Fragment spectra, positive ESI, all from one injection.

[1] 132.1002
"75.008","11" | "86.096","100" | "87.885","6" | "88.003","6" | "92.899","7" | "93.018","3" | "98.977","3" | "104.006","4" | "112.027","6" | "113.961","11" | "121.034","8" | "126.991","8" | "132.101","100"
Unknown. Elutes at 4.4 min.

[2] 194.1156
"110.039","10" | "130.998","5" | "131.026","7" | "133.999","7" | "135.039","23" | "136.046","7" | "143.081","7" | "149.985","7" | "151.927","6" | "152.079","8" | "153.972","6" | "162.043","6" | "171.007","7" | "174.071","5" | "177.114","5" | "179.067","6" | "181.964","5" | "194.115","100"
Ion formula probably C11H16NO2+. This scan alone may not settle the call. Elutes at 4.5 min.

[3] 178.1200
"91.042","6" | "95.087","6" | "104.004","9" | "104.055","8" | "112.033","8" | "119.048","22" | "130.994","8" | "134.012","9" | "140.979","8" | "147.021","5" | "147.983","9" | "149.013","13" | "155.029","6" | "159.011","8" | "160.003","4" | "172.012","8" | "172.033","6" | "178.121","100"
Precursor loses C3H9N to 119.048. Elutes at 4.6 min.

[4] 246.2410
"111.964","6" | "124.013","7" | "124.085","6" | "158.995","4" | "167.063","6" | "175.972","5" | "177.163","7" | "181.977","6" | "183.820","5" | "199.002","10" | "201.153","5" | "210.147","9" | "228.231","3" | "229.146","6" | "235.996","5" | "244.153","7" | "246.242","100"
Ion formula probably C14H32NO2+. This scan alone may not settle the call. Elutes at 4.6 min.

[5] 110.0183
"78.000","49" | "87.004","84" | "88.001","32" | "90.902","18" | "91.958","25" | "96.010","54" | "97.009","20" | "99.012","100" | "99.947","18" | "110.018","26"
Probably not a sample metabolite as such: magnesium adduct ion, MgC2H7O2Na+. Elutes at 4.7 min.

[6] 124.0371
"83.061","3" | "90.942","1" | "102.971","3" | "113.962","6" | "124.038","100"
Reads as inorganic or metal-containing ion. This scan alone may not settle the call. Elutes at 4.9 min.

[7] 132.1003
"86.096","79" C5H12N+ | "87.098","15" | "98.974","7" | "112.027","8" | "118.046","9" | "119.026","9" | "132.101","100" C6H14NO2+ (precursor)
Ion C6H14NO2+, likely [M+H]+ of C6H13NO2; structure open. Class: Carboxylic acids and derivatives. This scan alone may not settle the call. Elutes at 4.9 min.
Chance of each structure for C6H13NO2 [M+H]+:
- Leucine, CC(C)CC(N)C(=O)O 0.37
- Isoleucine, CCC(C)C(N)C(=O)O 0.07
- none of these 0.56

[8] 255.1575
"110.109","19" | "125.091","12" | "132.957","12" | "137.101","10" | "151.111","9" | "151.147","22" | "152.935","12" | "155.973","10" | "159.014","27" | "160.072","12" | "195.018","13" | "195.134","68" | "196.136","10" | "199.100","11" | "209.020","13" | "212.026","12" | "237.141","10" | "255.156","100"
Ion formula probably C14H23O4+. This scan alone may not settle the call. Some main peaks are unassigned, so the spectrum may be mixed. Elutes at 5.3 min.

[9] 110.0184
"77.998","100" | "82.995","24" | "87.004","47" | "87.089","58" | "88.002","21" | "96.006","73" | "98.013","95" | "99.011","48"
Probably not a sample metabolite as such: magnesium adduct ion, MgC2H7O2Na+. This scan alone may not settle the call. Elutes at 5.4 min.

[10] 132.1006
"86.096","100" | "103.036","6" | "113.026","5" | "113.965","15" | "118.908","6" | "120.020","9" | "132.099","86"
Tentative formulas, best first: C6H14NO2+ (score 0.15, explains 42%). Precursor loses CH2O2 to 86.096. Elutes at 5.5 min.

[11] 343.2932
"98.978","3" | "218.925","3" | "240.230","100" C15H30NO+ | "241.237","14" | "258.992","5" | "260.970","3" | "261.015","4" | "271.941","3" | "285.064","4" | "291.005","4" | "298.134","3" | "300.089","4" | "303.042","3" | "307.264","3" | "319.000","4" | "332.214","3" | "333.174","4" | "343.298","17" C19H39N2O3+ (precursor)
Ion formula probably C19H39N2O3+. Elutes at 5.6 min.

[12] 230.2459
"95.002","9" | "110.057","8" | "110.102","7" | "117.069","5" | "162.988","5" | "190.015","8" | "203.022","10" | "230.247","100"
Ion formula probably C14H32NO+. This scan alone may not settle the call. Elutes at 5.6 min.

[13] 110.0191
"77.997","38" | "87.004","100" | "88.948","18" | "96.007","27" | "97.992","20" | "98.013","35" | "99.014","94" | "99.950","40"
Probably not a sample metabolite as such: magnesium adduct ion, MgC2H7O2Na+. Elutes at 5.8 min.

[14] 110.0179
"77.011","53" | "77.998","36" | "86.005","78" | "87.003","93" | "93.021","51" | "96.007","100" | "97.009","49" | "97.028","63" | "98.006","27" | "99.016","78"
Probably not a sample metabolite as such: magnesium adduct ion, MgC2H7O2Na+. This scan alone may not settle the call. Elutes at 6.1 min.

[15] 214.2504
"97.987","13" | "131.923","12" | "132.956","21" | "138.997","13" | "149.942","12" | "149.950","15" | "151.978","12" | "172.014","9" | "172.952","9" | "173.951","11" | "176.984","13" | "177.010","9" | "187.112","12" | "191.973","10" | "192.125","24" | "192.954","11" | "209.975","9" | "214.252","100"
Ion formula probably C14H32N+. This scan alone may not settle the call. Some main peaks are unassigned, so the spectrum may be mixed. Elutes at 6.1 min.

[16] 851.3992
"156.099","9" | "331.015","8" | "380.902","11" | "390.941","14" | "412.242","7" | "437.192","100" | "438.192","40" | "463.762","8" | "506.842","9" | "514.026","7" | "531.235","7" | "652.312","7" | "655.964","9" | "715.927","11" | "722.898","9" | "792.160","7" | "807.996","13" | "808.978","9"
Ion formula probably C48H60NaO12+. This scan alone may not settle the call. Elutes at 6.5 min.

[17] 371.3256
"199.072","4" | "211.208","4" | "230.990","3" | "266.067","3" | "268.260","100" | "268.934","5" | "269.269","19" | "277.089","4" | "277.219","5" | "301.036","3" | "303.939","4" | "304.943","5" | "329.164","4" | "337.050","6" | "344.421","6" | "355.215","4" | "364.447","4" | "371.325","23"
Ion formula C21H43N2O3+; adduct and structure open. This scan alone may not settle the call. Some main peaks are unassigned, so the spectrum may be mixed. Elutes at 6.5 min.

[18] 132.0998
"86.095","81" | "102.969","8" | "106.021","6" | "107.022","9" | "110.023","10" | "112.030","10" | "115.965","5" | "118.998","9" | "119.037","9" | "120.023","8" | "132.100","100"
Precursor loses CH2O2 to 86.095. Elutes at 6.6 min.

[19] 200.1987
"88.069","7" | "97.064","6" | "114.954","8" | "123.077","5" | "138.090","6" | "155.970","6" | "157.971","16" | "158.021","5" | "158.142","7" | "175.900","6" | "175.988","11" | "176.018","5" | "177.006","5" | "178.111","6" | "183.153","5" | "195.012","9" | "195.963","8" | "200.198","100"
Unknown. Elutes at 7.0 min.

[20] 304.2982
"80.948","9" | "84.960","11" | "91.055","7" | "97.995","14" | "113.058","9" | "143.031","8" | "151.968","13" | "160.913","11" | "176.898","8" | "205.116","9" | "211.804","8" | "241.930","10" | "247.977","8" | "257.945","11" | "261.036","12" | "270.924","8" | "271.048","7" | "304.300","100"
Ion formula C21H38N+; adduct and structure open. This scan alone may not settle the call. Elutes at 7.3 min.

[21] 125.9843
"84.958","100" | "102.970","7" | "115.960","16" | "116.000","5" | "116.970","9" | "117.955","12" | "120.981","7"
Probably not a sample metabolite as such: calcium adduct ion, CaC3H4NO2+. Elutes at 7.5 min.

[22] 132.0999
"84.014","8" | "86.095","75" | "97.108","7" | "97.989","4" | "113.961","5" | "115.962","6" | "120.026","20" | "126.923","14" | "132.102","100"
Precursor loses CH2O2 to 86.095. Elutes at 7.6 min.

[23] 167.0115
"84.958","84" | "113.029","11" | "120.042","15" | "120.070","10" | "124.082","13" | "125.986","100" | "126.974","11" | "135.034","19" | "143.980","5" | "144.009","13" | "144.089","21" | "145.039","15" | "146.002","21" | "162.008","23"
Reads as inorganic or metal-containing ion. This scan alone may not settle the call. Elutes at 7.7 min.

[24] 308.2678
"81.069","4" C6H9+ | "96.088","5" | "109.076","12" C6H9N2+ | "110.078","4" | "124.990","4" | "126.100","12" | "134.965","5" | "149.125","4" | "214.120","4" | "240.141","4" | "240.231","100" C15H30NO+ | "240.921","4" | "241.188","4" | "241.236","19" | "252.943","4" | "263.240","5" | "279.117","4" | "308.269","87" C18H34N3O+ (precursor)
Ion C18H34N3O+, likely [M+H]+ of C18H33N3O; structure open. This scan alone may not settle the call. Elutes at 7.7 min.
Chance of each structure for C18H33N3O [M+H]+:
- CCCCCCCCCCCC(=O)NCCCn1cccn1 (in silico) 0.10
- none of these 0.90

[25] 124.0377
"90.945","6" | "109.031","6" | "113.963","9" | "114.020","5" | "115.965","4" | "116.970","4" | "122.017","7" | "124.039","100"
Reads as inorganic or metal-containing ion. This scan alone may not settle the call. Elutes at 7.8 min.

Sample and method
Instrument: maXis
This injection: run type: blank
Dataset: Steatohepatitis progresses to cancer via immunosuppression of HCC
